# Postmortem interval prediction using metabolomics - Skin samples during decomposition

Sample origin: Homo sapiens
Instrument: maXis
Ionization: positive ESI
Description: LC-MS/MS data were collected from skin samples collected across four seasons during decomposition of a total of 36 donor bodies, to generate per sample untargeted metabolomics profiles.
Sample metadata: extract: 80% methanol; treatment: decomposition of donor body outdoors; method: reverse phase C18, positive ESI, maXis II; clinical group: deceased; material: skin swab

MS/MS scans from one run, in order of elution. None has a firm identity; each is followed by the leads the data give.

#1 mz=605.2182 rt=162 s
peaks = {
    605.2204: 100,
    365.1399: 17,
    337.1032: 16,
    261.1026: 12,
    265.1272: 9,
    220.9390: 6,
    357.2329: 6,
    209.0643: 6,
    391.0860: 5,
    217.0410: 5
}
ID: Tentatively Lyoniresinol 9'-glucoside, COc1cc(C2c3c(cc(OC)c(O)c3OC)CC(CO)C2COC2OC(CO)C(O)C(O)C2O)cc(OC)c1O or a related isomer (C28H38O13, [M+Na]+). This scan alone may not settle the call.
Peaks:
- 209.0643 C7H13O7+
- 220.9390 CHO13+
- 265.1272 C11H21O7+
- 337.1032 C18H18NaO5+
- 605.2204 precursor
Structure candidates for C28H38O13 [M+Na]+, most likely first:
- Lyoniresinol 9'-glucoside, COc1cc(C2c3c(cc(OC)c(O)c3OC)CC(CO)C2COC2OC(CO)C(O)C(O)C2O)cc(OC)c1O, p=0.53
- none of these, p=0.47

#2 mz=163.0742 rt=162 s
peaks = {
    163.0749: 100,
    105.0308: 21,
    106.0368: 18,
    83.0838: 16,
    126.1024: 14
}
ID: Composition C10H11O2+; not identified further. This scan alone may not settle the call.

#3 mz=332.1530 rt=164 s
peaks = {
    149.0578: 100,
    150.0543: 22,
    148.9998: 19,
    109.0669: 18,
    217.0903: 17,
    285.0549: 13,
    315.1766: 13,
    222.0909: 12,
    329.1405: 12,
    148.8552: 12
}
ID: Ion formula probably C19H23O5+. What was isolated is the M+1 isotope of that ion.

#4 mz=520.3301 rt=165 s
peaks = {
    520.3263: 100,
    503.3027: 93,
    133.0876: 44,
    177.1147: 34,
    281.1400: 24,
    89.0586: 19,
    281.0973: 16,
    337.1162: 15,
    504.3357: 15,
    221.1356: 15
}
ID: Neutral losses: NH3 to 503.3027. Fragments with one fitting formula: 89.0586 C4H9O2+. Commonly read as 89.0586 (polyethylene glycol unit), though other structures fit. No formula scored well. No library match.

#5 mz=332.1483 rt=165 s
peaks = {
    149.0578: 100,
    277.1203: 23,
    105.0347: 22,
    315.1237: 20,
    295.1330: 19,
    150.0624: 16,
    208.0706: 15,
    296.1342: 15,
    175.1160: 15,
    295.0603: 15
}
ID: Ion formula probably C18H22NO5+. Much of the strong signal is not assigned to this ion.

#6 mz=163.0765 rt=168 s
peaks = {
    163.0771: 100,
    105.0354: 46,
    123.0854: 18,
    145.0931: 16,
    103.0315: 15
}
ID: Ion formula probably C10H11O2+. This scan alone may not settle the call.

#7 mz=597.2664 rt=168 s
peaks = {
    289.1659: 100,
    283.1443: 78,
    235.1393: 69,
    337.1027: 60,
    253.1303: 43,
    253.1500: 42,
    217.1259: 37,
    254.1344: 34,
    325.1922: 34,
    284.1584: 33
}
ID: Ion formula probably C26H45O15+. This scan alone may not settle the call. Much of the strong signal is not assigned to this ion.

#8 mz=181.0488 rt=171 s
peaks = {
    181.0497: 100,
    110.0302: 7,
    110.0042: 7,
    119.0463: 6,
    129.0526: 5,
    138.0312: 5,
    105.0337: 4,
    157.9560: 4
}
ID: Ion formula probably C9H9O4+. This scan alone may not settle the call.

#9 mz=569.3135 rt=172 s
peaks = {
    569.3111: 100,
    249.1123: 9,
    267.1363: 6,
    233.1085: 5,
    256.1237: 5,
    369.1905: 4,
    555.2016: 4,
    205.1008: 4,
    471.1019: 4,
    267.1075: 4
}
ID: Ion formula probably C24H50NaO13+. This ion alone may not settle the call.

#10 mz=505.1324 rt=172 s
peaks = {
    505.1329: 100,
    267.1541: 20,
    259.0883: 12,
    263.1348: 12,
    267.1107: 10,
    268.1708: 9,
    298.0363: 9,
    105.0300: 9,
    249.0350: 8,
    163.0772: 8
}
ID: Composition C22H26NaO12+; not identified further. This ion alone may not settle the call.

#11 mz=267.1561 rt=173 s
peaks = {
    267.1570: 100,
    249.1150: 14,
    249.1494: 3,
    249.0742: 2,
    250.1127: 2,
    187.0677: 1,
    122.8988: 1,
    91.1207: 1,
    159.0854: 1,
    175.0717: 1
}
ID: Ion formula probably C15H23O4+. This scan alone may not settle the call.

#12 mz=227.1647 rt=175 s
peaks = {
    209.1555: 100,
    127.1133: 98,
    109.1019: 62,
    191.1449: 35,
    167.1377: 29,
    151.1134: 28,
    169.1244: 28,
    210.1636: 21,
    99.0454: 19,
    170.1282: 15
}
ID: Neutral losses: H2O to 209.1555, 2 H2O to 191.1449. Formula candidates: C13H23O3+ (score 0.90, explains 61%). If C13H23O3+: fragment formulas: 209.1555 C13H21O2+, 191.1449 C13H19O+, 151.1134 C10H15O+, 127.1133 C8H15O+, 109.1019 C8H13+, 99.0454 C5H7O2+. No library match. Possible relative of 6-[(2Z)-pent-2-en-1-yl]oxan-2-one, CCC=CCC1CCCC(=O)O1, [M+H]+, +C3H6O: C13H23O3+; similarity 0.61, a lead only.

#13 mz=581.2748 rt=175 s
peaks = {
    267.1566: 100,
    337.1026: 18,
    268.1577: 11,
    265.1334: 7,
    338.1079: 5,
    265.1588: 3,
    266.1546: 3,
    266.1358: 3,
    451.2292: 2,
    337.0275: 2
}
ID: Ion formula probably C31H42NaO9+. This scan alone may not settle the call.
Peaks:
- 337.1026 C18H18NaO5+

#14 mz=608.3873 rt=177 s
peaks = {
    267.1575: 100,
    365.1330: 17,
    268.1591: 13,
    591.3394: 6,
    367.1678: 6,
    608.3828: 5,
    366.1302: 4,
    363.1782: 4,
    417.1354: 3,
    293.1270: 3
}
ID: [M+NH4]+ of C26H54O14; best candidate, uncertain: HO-PEG13-OH, OCCOCCOCCOCCOCCOCCOCCOCCOCCOCCOCCOCCOCCO. This scan alone may not settle the call.
Peaks:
- 267.1575 C15H23O4+
- 365.1330 C11H25O13+
- 608.3828 precursor
Structure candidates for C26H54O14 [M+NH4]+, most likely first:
- HO-PEG13-OH, OCCOCCOCCOCCOCCOCCOCCOCCOCCOCCOCCOCCOCCO, p=0.61
- none of these, p=0.39

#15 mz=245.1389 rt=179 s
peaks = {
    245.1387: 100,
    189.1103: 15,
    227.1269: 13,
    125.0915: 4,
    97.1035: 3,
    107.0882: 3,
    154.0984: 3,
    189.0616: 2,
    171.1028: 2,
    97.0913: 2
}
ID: Composition C12H21O5+; not identified further. This scan alone may not settle the call.
Peaks:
- 171.1028 C9H15O3+ (loss of C3H6O2)
- 189.1103 C9H17O4+ (loss of C3H4O)
- 227.1269 C12H19O4+ (loss of H2O)
- 245.1387 precursor

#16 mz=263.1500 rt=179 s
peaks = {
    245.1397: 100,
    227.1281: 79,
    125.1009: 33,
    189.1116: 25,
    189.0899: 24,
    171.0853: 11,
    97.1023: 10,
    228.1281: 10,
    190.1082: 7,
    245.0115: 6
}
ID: Ion C12H23O6+, likely [M+H]+ of C12H22O6; structure open. This scan alone may not settle the call.
Peaks:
- 97.1023 C7H13+
- 189.1116 C9H17O4+ (loss of C3H6O2)
- 227.1281 C12H19O4+ (loss of 2 H2O)
- 245.1397 C12H21O5+ (loss of H2O)

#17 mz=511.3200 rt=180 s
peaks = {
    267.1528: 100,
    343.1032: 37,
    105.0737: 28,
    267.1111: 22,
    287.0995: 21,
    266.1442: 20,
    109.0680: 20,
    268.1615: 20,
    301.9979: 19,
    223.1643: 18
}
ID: Ion formula probably C26H48NaO8+. This scan alone may not settle the call. Much of the strong signal is not assigned to this ion.

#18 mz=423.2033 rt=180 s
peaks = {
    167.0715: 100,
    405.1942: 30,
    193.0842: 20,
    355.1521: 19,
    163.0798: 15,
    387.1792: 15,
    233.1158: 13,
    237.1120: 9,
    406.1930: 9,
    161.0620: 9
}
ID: [M+H]+ of C22H30O8; best candidate, uncertain: 5,5'-Dimethoxysecoisolariciresinol, COc1cc(CC(CO)C(CO)Cc2cc(OC)c(O)c(OC)c2)cc(OC)c1O.
Peaks:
- 167.0715 C9H11O3+
- 193.0842 C11H13O3+
- 233.1158 C14H17O3+
- 237.1120 C13H17O4+
- 355.1521 C21H23O5+ (loss of CH8O3)
- 387.1792 C22H27O6+ (loss of 2 H2O)
- 405.1942 C22H29O7+ (loss of H2O)
Structure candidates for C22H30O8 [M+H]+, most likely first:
- 5,5'-Dimethoxysecoisolariciresinol, COc1cc(CC(CO)C(CO)Cc2cc(OC)c(O)c(OC)c2)cc(OC)c1O, p=0.54
- none of these, p=0.46

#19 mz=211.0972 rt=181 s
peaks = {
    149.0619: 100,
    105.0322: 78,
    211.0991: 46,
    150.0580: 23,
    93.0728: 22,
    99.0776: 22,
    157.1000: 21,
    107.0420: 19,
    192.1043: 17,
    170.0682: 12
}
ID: Composition C11H15O4+; not identified further. This scan alone may not settle the call. Much of the strong signal is not assigned to this ion.

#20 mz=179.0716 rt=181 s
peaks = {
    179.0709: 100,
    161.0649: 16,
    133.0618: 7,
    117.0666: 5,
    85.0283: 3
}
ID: Composition C10H11O3+; not identified further. This scan alone may not settle the call.

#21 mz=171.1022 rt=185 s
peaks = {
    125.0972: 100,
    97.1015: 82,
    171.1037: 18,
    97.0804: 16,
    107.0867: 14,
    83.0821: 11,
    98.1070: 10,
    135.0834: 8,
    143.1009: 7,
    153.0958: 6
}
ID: Composition C9H15O3+; not identified further. This scan alone may not settle the call.
Peaks:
- 97.1015 C7H13+ (loss of C2H2O3)
- 107.0867 C8H11+ (loss of CH2O2 + H2O)
- 125.0972 C8H13O+ (loss of CH2O2)
- 171.1037 precursor

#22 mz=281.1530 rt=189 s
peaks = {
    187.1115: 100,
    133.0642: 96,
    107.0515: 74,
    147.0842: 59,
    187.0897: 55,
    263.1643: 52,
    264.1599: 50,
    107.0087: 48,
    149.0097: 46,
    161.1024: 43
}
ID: No formula scored well. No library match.

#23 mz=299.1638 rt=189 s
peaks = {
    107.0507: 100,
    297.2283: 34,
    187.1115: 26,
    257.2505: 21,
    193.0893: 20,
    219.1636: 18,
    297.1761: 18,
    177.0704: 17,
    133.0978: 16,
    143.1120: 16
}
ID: Ion formula probably C19H23O3+. Much of the strong signal is not assigned to this ion.

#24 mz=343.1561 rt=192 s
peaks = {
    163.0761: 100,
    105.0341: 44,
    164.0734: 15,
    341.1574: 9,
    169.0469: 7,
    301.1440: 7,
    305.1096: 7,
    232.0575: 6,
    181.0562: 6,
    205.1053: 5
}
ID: [M+H]+ of C20H22O5; best candidate, uncertain: Di(propylene glycol) dibenzoate, CC(COCC(C)OC(=O)c1ccccc1)OC(=O)c1ccccc1.
Peaks:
- 105.0341 C7H5O+
- 163.0761 C10H11O2+
- 205.1053 C9H17O5+
- 301.1440 C18H21O4+ (loss of C2H2O)
Structure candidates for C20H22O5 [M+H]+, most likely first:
- Di(propylene glycol) dibenzoate, CC(COCC(C)OC(=O)c1ccccc1)OC(=O)c1ccccc1, p=0.52
- none of these, p=0.48

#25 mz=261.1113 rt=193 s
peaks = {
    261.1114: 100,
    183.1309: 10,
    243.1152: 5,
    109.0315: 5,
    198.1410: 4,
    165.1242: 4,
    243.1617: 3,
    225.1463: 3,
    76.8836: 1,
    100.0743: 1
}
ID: Ion formula probably C13H18NaO4+. This ion alone may not settle the call.

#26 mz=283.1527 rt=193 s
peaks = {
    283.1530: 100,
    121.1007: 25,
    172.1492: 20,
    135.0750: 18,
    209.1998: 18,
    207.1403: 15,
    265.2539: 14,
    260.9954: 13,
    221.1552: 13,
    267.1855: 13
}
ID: Ion formula probably C15H23O5+. This scan alone may not settle the call.

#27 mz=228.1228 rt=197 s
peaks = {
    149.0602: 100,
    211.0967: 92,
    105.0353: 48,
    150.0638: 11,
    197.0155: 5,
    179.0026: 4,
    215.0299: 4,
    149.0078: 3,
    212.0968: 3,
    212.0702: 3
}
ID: [M+NH4]+ of C11H14O4, probably 2-(2-Hydroxyethoxy)ethyl benzoate, O=C(OCCOCCO)c1ccccc1. This scan alone may not settle the call.
Peaks:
- 105.0353 C7H5O+ benzoyl
- 149.0602 C9H9O2+ (loss of C2H9NO2)
- 211.0967 C11H15O4+ (loss of NH3)
Structure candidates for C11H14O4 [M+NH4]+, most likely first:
- 2-(2-Hydroxyethoxy)ethyl benzoate, O=C(OCCOCCO)c1ccccc1, p=0.71
- none of these, p=0.29

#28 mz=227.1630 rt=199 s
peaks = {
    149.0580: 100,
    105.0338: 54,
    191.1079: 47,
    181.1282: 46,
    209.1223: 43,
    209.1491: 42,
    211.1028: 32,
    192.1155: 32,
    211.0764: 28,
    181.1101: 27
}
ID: Ion formula probably C13H23O3+. This scan alone may not settle the call. Much of the strong signal is not assigned to this ion.

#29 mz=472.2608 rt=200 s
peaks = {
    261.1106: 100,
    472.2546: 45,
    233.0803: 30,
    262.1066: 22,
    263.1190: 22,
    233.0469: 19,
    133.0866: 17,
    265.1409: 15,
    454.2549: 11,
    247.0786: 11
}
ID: Neutral losses: H2O to 454.2549. No formula scored well. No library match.

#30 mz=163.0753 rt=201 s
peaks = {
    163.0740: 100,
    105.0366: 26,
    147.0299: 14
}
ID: Composition C10H11O2+; not identified further. This scan alone may not settle the call.

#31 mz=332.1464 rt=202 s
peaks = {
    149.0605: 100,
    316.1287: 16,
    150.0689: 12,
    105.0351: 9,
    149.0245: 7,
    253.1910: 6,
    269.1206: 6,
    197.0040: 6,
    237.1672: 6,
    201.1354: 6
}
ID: [M+NH4]+ of C18H18O5, probably Diethylene glycol dibenzoate, O=C(OCCOCCOC(=O)c1ccccc1)c1ccccc1.
Peaks:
- 105.0351 C7H5O+ benzoyl
- 149.0245 C8H5O3+
- 149.0605 C9H9O2+
Structure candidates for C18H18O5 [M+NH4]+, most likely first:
- Diethylene glycol dibenzoate, O=C(OCCOCCOC(=O)c1ccccc1)c1ccccc1, p=0.72
- none of these, p=0.28

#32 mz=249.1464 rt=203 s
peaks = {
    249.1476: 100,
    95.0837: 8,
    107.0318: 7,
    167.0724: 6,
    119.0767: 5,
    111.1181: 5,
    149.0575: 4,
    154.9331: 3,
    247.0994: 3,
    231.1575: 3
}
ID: Ion formula probably C15H21O3+. This scan alone may not settle the call.

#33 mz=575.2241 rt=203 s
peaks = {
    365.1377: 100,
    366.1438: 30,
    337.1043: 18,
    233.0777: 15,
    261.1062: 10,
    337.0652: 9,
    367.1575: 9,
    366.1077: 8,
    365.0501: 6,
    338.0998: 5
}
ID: Ion C31H36NaO9+, likely [M+Na]+ of C31H36O9; structure open. This scan alone may not settle the call.
Peaks:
- 233.0777 C11H14NaO4+
- 337.0652 C17H14NaO6+
- 367.1575 C22H23O5+

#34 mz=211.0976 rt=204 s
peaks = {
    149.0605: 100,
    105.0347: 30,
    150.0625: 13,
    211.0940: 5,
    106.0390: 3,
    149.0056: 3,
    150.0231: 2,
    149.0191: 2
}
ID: [M+H]+ of C11H14O4, probably 2-(2-Hydroxyethoxy)ethyl benzoate, O=C(OCCOCCO)c1ccccc1. This scan alone may not settle the call.
Peaks:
- 105.0347 C7H5O+ benzoyl
- 149.0605 C9H9O2+ (loss of C2H6O2)
Structure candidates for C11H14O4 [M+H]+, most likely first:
- 2-(2-Hydroxyethoxy)ethyl benzoate, O=C(OCCOCCO)c1ccccc1, p=0.77
- none of these, p=0.23
